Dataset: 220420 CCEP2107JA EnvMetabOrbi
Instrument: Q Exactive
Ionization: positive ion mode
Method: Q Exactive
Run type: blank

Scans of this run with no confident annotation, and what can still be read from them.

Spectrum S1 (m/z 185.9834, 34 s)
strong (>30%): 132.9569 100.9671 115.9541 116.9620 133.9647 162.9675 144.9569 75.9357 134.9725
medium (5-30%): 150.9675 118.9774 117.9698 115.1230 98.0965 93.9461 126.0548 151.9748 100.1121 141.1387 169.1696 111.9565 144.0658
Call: Likely inorganic or metal-containing ion.

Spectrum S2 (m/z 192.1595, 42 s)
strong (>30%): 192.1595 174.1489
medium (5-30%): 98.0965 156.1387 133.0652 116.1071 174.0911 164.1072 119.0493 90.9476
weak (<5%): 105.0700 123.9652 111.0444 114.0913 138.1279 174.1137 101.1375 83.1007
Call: [M+H]+ of C9H21NO3, probably Triisopropanolamine, CC(O)CN(CC(C)O)CC(C)O. Likely class: Organonitrogen compounds.
Chance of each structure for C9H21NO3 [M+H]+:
  Triisopropanolamine, CC(O)CN(CC(C)O)CC(C)O: 0.83
  other: 0.17
Peak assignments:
  98.0965 = C6H12N+ loss of C3H10O3
  105.0700 = C8H9+ loss of CH13NO3
  116.1071 = C6H14NO+ loss of C3H8O2
  156.1387 = C9H18NO+ loss of 2 H2O
  174.1489 = C9H20NO2+ loss of H2O
  192.1595 = C9H22NO3+ precursor

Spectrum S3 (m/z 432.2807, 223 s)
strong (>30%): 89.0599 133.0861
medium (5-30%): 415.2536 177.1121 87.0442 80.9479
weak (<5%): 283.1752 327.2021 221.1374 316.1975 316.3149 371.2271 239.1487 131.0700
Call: [M+NH4]+ of C18H38O10, probably Nonaethylene glycol, OCCOCCOCCOCCOCCOCCOCCOCCOCCO.
Chance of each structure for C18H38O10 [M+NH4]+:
  Nonaethylene glycol, OCCOCCOCCOCCOCCOCCOCCOCCOCCO: 0.88
  other: 0.12
Peak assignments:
  87.0442 = C4H7O2+
  89.0599 = C4H9O2+ (piece *CCOCCO)
  133.0861 = C6H13O3+ (piece *CCOCCOCCO)
  177.1121 = C8H17O4+ (piece *CCOCCOCCOCCO)
  415.2536 = C18H39O10+ loss of NH3

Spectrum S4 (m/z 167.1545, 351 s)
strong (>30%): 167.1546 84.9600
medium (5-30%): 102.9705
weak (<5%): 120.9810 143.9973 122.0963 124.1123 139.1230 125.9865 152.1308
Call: Tentative composition C10H19N2+. This spectrum alone may not be enough to confirm it.

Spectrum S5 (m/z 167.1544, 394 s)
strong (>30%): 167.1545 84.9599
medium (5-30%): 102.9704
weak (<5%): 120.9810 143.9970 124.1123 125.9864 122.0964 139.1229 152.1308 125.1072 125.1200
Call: Tentative composition C10H19N2+. This spectrum alone may not be enough to confirm it.

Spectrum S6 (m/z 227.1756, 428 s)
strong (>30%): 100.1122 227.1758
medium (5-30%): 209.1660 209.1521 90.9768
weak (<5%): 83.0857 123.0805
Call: C12H23N2O2+; most likely C12H22N2O2 as [M+H]+. No structure assigned.
Chance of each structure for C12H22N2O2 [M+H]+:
  1,8-diazacyclotetradecane-2,7-dione, O=C1CCCCC(=O)NCCCCCCN1: 0.58
  other: 0.42
Peak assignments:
  100.1122 = C6H14N+
  209.1660 = C12H21N2O+ loss of H2O
  227.1758 = C12H23N2O2+ precursor

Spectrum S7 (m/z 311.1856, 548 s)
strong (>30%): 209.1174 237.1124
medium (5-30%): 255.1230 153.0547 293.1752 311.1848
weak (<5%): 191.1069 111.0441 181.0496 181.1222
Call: C17H27O5+; most likely C17H26O5 as [M+H]+. No structure assigned.
Peak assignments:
  111.0441 = C6H7O2+
  153.0547 = C8H9O3+
  191.1069 = C12H15O2+
  209.1174 = C12H17O3+
  237.1124 = C13H17O4+ loss of C4H10O
  255.1230 = C13H19O5+ loss of C4H8
  293.1752 = C17H25O4+ loss of H2O
  311.1848 = C17H27O5+ precursor

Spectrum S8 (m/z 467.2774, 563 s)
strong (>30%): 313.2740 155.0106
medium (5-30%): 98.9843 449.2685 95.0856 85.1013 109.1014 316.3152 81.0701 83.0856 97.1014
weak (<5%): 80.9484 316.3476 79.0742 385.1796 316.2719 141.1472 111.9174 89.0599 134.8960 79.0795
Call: Tentative composition C22H44O8P+.
Peak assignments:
  81.0701 = C6H9+
  83.0856 = C6H11+
  85.1013 = C6H13+
  95.0856 = C7H11+
  97.1014 = C7H13+
  98.9843 = H4O4P+
  109.1014 = C8H13+
  155.0106 = C3H8O5P+
  313.2740 = C19H37O3+

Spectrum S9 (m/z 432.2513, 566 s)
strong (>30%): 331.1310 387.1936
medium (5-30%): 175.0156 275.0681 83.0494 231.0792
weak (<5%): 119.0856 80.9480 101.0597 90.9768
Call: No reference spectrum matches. Formula candidates: C21H39NO6P+ (71% of fragment height). Mass differences fit C2H7N to 387.1936. By mass alone: 83.0494 C5H7O+.

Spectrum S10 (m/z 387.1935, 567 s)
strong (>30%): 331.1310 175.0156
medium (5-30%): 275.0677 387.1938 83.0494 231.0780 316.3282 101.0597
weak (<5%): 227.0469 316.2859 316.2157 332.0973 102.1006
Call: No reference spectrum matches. Formula candidates: C19H32O6P+ (77% of fragment height); C24H28NaO3+ (77% of fragment height). If right, neutral C19H31O6P, [M+H]+. Assuming C19H32O6P+: peaks explained: 331.1310 C15H24O6P+, 275.0677 C11H16O6P+, 231.0780 C10H16O4P+, 227.0469 C10H12O4P+, 175.0156 C6H8O4P+, 101.0597 C5H9O2+, 83.0494 C5H7O+. Mass differences fit C4H8 to 331.1310.

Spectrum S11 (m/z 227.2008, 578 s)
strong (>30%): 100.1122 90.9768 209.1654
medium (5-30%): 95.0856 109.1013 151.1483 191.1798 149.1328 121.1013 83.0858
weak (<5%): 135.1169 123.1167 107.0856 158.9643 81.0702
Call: C14H27O2+; most likely C14H26O2 as [M+H]+. No structure assigned. Much of the strong signal is not assigned to this ion.

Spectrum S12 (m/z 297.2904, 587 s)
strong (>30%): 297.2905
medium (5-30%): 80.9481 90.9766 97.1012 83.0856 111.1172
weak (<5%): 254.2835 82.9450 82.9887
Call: Tentative composition C18H37N2O+.

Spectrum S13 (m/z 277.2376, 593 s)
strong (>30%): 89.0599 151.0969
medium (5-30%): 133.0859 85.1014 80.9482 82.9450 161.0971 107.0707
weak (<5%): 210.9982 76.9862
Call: [M+H]+ of C15H32O4, probably 2-[2-(2-nonoxyethoxy)ethoxy]ethanol, CCCCCCCCCOCCOCCOCCO. Likely class: Organooxygen compounds.
Chance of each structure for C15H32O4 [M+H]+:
  2-[2-(2-nonoxyethoxy)ethoxy]ethanol, CCCCCCCCCOCCOCCOCCO: 0.73
  2-[2-[2-(2-methyloctoxy)ethoxy]ethoxy]ethanol, CCCCCCC(C)COCCOCCOCCO: 0.03
  other: 0.24
Peak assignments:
  85.1014 = C6H13+ (piece *CCCCCC)
  107.0707 = C4H11O3+ (piece *OCCOCCO)
  151.0969 = C6H15O4+ (piece *OCCOCCOCCO)

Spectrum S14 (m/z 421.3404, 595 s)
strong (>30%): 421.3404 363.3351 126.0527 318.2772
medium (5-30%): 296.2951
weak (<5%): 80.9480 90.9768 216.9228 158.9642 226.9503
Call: Likely pendecamaine, CCCCCCCCCCCCCCCC(=O)NCCC[N+](C)(C)CC(=O)[O-] or a close isomer (C23H46N2O3, [M+Na]+).
Chance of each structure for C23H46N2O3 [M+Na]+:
  pendecamaine, CCCCCCCCCCCCCCCC(=O)NCCC[N+](C)(C)CC(=O)[O-]: 0.78
  other: 0.22
Peak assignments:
  126.0527 = C4H9NNaO2+
  296.2951 = C19H38NO+
  318.2772 = C19H37NNaO+
  363.3351 = C21H44N2NaO+ loss of C2H2O2
  421.3404 = C23H46N2NaO3+ precursor

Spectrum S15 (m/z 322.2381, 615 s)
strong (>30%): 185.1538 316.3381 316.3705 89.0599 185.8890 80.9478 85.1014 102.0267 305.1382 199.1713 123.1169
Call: Tentative composition C19H32NO3+.

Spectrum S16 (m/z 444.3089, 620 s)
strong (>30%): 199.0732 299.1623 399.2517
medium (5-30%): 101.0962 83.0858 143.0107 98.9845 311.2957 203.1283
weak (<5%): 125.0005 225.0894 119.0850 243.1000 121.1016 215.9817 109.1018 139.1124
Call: C20H47NO7P+; most likely C20H43O7P as [M+NH4]+. No structure assigned.
Chance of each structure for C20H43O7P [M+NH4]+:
  CCCCCCOCCOP(=O)(OCCOCCCC)OCCOCCCC (in silico): 0.10
  other: 0.90
Peak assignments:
  83.0858 = C6H11+
  98.9845 = H4O4P+
  101.0962 = C6H13O+
  143.0107 = C2H8O5P+
  199.0732 = C6H16O5P+
  203.1283 = C10H19O4+
  299.1623 = C12H28O6P+
  399.2517 = C18H40O7P+ loss of C2H7N

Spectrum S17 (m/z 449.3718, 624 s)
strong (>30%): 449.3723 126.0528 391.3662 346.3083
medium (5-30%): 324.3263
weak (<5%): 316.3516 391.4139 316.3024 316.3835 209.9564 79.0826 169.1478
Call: [M+Na]+ of C25H50N2O3; a weak lead is carboxymethyl-dimethyl-[3-(octadecanoylamino)propyl]azanium, CCCCCCCCCCCCCCCCCC(=O)NCCC[N+](C)(C)CC(=O)[O-] or something close to it.
Chance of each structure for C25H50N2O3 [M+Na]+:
  carboxymethyl-dimethyl-[3-(octadecanoylamino)propyl]azanium, CCCCCCCCCCCCCCCCCC(=O)NCCC[N+](C)(C)CC(=O)[O-]: 0.57
  other: 0.43
Peak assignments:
  126.0528 = C4H9NNaO2+
  324.3263 = C21H42NO+
  346.3083 = C21H41NNaO+
  391.3662 = C23H48N2NaO+ loss of C2H2O2
  449.3723 = C25H50N2NaO3+ precursor

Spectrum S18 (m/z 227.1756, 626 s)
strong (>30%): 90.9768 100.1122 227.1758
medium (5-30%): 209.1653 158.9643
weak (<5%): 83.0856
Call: Tentative composition C12H23N2O2+. This spectrum alone may not be enough to confirm it.

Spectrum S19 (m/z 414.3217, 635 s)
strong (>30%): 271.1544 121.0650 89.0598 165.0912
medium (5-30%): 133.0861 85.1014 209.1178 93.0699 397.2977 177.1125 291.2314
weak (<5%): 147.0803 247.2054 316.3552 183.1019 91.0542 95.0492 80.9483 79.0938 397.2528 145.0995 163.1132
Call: C23H44NO5+; most likely C23H40O5 as [M+NH4]+. No structure assigned.
Chance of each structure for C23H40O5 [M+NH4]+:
  CCCCCCC(C)(C)c1ccc(OCCOCCOCCOCCO)cc1: 0.30
  other: 0.70
Peak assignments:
  85.1014 = C6H13+
  93.0699 = C7H9+
  121.0650 = C8H9O+
  147.0803 = C10H11O+
  165.0912 = C10H13O2+
  209.1178 = C12H17O3+
  271.1544 = C14H23O5+

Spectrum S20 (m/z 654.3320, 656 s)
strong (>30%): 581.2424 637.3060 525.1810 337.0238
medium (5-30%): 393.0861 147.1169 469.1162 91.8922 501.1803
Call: Tentatively CC(C)(C)c1ccc(OP2(=O)OCC3(CO2)COP(=O)(Oc2ccc(C(C)(C)C)cc2C(C)(C)C)OC3)c(C(C)(C)C)c1 (C33H50O8P2, [M+NH4]+). Likely class: Organic phosphoric acids and derivatives.
Chance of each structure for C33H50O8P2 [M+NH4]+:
  CC(C)(C)c1ccc(OP2(=O)OCC3(CO2)COP(=O)(Oc2ccc(C(C)(C)C)cc2C(C)(C)C)OC3)c(C(C)(C)C)c1: 0.66
  other: 0.34
Peak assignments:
  147.1169 = C11H15+
  337.0238 = C11H15O8P2+
  393.0861 = C15H23O8P2+
  501.1803 = C23H35O8P2+
  525.1810 = C25H35O8P2+
  581.2424 = C29H43O8P2+ loss of C4H11N
  637.3060 = C33H51O8P2+ loss of NH3

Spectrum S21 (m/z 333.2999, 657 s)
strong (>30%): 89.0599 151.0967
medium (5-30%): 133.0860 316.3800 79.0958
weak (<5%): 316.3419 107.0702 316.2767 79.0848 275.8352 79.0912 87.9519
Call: [M+H]+ of C19H40O4; a weak lead is 2-[2-(2-tridecoxyethoxy)ethoxy]ethanol, CCCCCCCCCCCCCOCCOCCOCCO or something close to it.
Chance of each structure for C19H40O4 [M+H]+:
  2-[2-(2-tridecoxyethoxy)ethoxy]ethanol, CCCCCCCCCCCCCOCCOCCOCCO: 0.69
  other: 0.31
Peak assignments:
  107.0702 = C4H11O3+
  151.0967 = C6H15O4+

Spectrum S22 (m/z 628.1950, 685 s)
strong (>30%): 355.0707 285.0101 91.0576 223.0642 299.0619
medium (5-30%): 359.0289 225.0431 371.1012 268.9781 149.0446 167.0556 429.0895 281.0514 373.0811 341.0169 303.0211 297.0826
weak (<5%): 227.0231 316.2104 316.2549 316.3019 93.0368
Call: Likely siloxane background ion.
